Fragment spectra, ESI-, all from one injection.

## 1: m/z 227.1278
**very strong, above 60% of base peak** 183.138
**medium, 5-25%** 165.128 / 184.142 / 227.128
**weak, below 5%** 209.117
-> Tentatively the lipid FA 12:2;O2 (C12H20O4, [M-H]-). (p = 0.56). Observed at 227 s. CE 30.
Assigned peaks: 227.128: C12H19O4- precursor; 183.138: C11H19O2- (loss of CO2); 165.128: C11H17O- (loss of CH2O3)

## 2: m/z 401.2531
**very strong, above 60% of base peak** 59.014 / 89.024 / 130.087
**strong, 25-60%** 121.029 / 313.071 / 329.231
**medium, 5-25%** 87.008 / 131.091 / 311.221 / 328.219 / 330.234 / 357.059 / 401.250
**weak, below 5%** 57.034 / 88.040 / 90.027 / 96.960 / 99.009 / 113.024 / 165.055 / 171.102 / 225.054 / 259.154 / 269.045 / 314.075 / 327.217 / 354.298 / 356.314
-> Tentative composition C21H37O7-. (p = 0.89). Observed at 242 s. CE 30.
Assigned peaks: 401.250: C21H37O7- precursor; 329.231: C18H33O5- (loss of C3H4O2); 311.221: C18H31O4- (loss of C3H6O3); 259.154: C13H23O5- (loss of C8H14O2); 121.029: C7H5O2-; 99.009: C4H3O3-; 89.024: C3H5O3-; 87.008: C3H3O3-; 59.014: C2H3O2-

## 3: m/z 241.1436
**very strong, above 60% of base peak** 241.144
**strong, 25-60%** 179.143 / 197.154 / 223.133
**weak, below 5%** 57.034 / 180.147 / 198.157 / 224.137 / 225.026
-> Tentatively the lipid FA 13:2;O2 (C13H22O4, [M-H]-). (p = 0.58). Observed at 239 s. CE 30.
Assigned peaks: 241.144: C13H21O4- precursor; 223.133: C13H19O3- (loss of H2O); 197.154: C12H21O2- (loss of CO2); 179.143: C12H19O- (loss of CH2O3)

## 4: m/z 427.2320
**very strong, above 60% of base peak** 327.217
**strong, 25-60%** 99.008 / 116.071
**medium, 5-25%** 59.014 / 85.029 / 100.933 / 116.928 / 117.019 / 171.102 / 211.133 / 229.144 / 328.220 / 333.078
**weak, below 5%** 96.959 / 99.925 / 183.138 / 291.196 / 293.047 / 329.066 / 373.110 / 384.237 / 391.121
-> Likely multiply charged ion. This ion alone may not settle the call. (p = 0.90). Observed at 228 s. CE 30.

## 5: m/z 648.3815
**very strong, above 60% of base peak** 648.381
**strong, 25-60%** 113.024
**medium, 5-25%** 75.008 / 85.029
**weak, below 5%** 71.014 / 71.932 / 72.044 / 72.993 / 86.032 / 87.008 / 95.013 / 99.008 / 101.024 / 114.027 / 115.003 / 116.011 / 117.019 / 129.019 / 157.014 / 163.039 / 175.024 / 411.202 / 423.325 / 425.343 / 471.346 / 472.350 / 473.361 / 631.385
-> [M-H]- of C36H56O10; probably CC1(C)CCC2(C(=O)O)CCC3(C)C(=CCC4C5(C)CCC(OC6OC(C(=O)O)C(O)C(O)C6O)C(C)(CO)C5CCC43C)C2C1 or a near isomer. Class: Prenol lipids. The selected precursor is its M+1 isotope peak. (p = 0.80). Observed at 248 s. CE 30.

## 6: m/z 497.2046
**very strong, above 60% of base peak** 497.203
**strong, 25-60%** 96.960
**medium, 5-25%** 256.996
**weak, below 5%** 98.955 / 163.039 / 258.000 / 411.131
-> Tentative formulas, best first: C21H37O11S- (score 0.09, explains 78%). Observed at 225 s. CE 30.

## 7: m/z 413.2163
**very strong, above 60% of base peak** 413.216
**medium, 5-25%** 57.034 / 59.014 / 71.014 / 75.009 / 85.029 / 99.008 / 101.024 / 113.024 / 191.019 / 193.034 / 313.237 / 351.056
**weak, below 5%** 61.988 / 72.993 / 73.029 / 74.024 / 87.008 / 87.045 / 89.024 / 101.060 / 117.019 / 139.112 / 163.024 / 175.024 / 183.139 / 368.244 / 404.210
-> Likely multiply charged ion. This ion alone may not settle the call. (p = 0.90). Observed at 249 s. CE 30.

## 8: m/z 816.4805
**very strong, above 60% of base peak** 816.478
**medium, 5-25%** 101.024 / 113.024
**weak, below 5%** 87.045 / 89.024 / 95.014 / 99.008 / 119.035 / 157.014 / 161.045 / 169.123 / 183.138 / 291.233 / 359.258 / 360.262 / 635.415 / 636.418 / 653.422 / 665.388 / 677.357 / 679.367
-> Precursor loses C6H12O6 to 636.418. By mass alone: 169.123 C10H17O2-, 161.045 C6H9O5-, 157.014 C6H5O5-, 119.035 C4H7O4-, 113.024 C5H5O3-, 101.024 C4H5O3-, 99.008 C4H3O3-, 95.014 C5H3O2-, 89.024 C3H5O3-, 87.045 C4H7O2-. Commonly read as 113.024 (hexuronic acid or hexose fragment), 89.024 (lactate), though other structures fit. Observed at 230 s. CE 30.

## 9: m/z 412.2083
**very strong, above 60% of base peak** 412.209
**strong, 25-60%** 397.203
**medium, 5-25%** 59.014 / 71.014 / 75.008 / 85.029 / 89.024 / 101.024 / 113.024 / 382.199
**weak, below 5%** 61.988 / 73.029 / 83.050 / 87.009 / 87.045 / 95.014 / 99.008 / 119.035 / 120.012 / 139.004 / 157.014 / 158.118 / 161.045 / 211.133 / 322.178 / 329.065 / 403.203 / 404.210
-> Likely multiply charged ion. This ion alone may not settle the call. (p = 0.90). Observed at 229 s. CE 30.

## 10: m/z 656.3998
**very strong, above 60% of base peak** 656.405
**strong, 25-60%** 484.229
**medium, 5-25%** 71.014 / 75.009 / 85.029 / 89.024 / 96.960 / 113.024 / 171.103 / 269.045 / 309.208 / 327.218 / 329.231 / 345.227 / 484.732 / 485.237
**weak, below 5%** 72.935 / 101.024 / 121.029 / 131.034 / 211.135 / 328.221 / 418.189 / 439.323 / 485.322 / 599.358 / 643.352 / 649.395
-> By mass alone: 113.024 C5H5O3-, 101.024 C4H5O3-, 89.024 C3H5O3-, 85.029 C4H5O2-, 75.009 C2H3O3-, 71.014 C3H3O2-. Commonly read as 113.024 (hexuronic acid or hexose fragment), 89.024 (lactate), though other structures fit. Observed at 246 s. CE 30.

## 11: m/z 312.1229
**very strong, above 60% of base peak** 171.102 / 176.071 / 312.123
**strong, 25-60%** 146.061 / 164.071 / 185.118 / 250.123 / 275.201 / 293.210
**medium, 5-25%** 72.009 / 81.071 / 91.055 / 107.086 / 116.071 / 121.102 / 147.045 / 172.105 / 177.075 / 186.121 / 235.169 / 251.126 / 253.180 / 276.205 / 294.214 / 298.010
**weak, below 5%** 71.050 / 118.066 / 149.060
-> Ion C18H18NO4-, likely [M-H]- of C18H19NO4; structure open. (p = 0.99). Observed at 236 s. CE 30.
Assigned peaks: 312.123: C18H18NO4- precursor; 250.123: C17H16NO- (loss of CH2O3); 176.071: C10H10NO2- (loss of C8H8O2); 164.071: C9H10NO2- (loss of C9H8O2); 149.060: C9H9O2- (loss of C9H9NO2); 147.045: C9H7O2- (loss of C9H11NO2); 146.061: C9H8NO- (loss of C9H10O3); 121.102: C9H13- (loss of C9H5NO4); 118.066: C8H8N- (loss of C10H10O4); 116.071: C5H10NO2- (loss of C13H8O2); 107.086: C8H11-; 91.055: C7H7-; 81.071: C6H9-; 72.009: C2H2NO2-; 71.050: C4H7O-
Possible structures for C18H19NO4 [M-H]- (probability): O=C(NC(Cc1ccccc1)C(=O)O)C(O)Cc1ccccc1 (in silico), p=0.18; O=C(O)C(Cc1ccccc1)NC1OC(=O)C2C3C=CC(C3)C12, p=0.03; other, p=0.79

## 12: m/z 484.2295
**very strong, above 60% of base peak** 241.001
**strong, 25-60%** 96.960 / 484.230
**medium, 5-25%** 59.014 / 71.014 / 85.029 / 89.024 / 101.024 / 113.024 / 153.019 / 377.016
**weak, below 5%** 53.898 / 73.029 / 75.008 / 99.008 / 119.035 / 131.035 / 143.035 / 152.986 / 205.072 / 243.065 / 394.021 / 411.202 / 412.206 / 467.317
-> By mass alone: 113.024 C5H5O3-, 101.024 C4H5O3-, 89.024 C3H5O3-, 85.029 C4H5O2-, 71.014 C3H3O2-, 59.014 C2H3O2-. Observed at 224 s. CE 30.

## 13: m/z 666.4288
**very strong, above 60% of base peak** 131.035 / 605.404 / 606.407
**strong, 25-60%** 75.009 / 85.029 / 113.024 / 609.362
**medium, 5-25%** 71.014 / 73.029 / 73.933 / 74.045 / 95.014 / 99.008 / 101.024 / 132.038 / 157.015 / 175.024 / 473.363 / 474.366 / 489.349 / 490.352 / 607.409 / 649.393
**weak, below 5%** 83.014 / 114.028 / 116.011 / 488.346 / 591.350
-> The ion is C37H61O10-. The selected precursor is its M+1 isotope peak. (p = 0.90). Observed at 242 s. CE 30.

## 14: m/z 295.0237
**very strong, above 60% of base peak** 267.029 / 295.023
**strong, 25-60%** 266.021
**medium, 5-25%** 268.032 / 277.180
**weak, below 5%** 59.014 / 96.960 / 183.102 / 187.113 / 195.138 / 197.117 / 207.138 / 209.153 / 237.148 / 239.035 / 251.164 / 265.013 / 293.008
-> Precursor loses CO to 267.029. By mass alone: 59.014 C2H3O2-. Observed at 243 s. CE 30.

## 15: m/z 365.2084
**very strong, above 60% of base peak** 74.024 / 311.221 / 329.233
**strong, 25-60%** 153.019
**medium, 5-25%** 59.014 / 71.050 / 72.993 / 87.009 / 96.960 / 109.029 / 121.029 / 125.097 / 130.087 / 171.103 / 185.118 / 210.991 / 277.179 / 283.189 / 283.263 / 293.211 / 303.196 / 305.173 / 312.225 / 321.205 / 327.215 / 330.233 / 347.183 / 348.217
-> Ion C18H34ClO5-, likely [M+Cl]- of C18H34O5; structure open. This ion alone may not settle the call. (p = 0.92). Observed at 247 s. CE 30.
Assigned peaks: 329.233: C18H33O5- (loss of HCl); 311.221: C18H31O4- (loss of H3ClO); 293.211: C18H29O3- (loss of H5ClO2); 185.118: C10H17O3- (loss of C8H17ClO2); 171.103: C9H15O3- (loss of C9H19ClO2); 125.097: C8H13O-; 121.029: C7H5O2-; 109.029: C6H5O2-; 87.009: C3H3O3-; 72.993: C2HO3-; 71.050: C4H7O-; 59.014: C2H3O2-

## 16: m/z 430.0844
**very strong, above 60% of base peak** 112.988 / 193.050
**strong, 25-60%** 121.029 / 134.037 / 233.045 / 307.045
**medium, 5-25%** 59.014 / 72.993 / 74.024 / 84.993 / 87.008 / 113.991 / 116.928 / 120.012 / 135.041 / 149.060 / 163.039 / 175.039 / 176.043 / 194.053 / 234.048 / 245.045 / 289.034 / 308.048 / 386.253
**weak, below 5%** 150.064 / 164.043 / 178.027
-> Ion C21H17O10-, likely [M-H]- of C21H18O10; structure open. The selected precursor is its M+1 isotope peak. (p = 0.92). Observed at 226 s. CE 30.

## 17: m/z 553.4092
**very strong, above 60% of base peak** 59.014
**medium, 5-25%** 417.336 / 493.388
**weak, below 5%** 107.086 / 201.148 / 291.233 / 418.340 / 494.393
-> Tentative composition C32H57O7-. (p = 0.66). Observed at 249 s. CE 30.
Assigned peaks: 493.388: C30H53O5- (loss of C2H4O2); 417.336: C27H45O3- (loss of C5H12O4); 59.014: C2H3O2-

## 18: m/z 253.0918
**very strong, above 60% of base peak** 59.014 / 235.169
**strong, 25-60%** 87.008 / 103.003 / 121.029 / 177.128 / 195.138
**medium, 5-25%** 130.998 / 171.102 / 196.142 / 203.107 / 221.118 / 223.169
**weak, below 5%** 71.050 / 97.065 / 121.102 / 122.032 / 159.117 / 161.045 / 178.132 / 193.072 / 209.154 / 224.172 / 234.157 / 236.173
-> Tentative composition C9H17O8-. (p = 0.81) The spectrum may be mixed. Observed at 250 s. CE 30.
Assigned peaks: 193.072: C7H13O6- (loss of C2H4O2); 130.998: C4H3O5- (loss of C5H14O3); 121.029: C7H5O2- (loss of C2H12O6); 103.003: C3H3O4- (loss of C6H14O4); 87.008: C3H3O3- (loss of C6H14O5); 59.014: C2H3O2- (loss of C7H14O6)

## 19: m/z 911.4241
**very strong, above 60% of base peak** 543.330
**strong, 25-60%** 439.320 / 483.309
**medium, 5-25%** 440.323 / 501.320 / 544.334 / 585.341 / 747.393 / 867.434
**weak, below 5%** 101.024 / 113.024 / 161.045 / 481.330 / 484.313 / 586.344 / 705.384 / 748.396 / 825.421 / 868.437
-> Tentatively 3-(6'-O-Malonyl)-Glu-28-Glu Medicagenic acid (NMR), CC1(C)CCC2(C(=O)OC3OC(CO)C(O)C(O)C3O)CCC3(C)C(=CCC4C5(C)CC(O)C(OC6OC(COC(=O)CC(=O)O)C(O)C(O)C6O)C(C)(C(=O)O)C5CCC43C)C2C1 or a related isomer (C45H68O19, [M-H]-). (p = 0.69). Observed at 239 s. CE 30.
Assigned peaks: 867.434: C44H67O17- (loss of CO2); 747.393: C40H59O13- (loss of C5H8O6); 585.341: C34H49O8-; 543.330: C32H47O7-; 501.320: C30H45O6-; 483.309: C30H43O5-; 439.320: C29H43O3-

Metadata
Source: Medicago sativa (alfalfa silage)
Instrument: Thermo Orbitrap Exploris 120
Run details: material: alfalfa silage; method: negative mode; treatment: Lactiplantibacillus plantarum BX62 inoculation; factor: BX62 inoculation; sample source: BX62 Silage; chromatography: Reversed phase; Phenomenex Kinetex HILIC (50 x 2.1 mm, 2.6 μm)
Data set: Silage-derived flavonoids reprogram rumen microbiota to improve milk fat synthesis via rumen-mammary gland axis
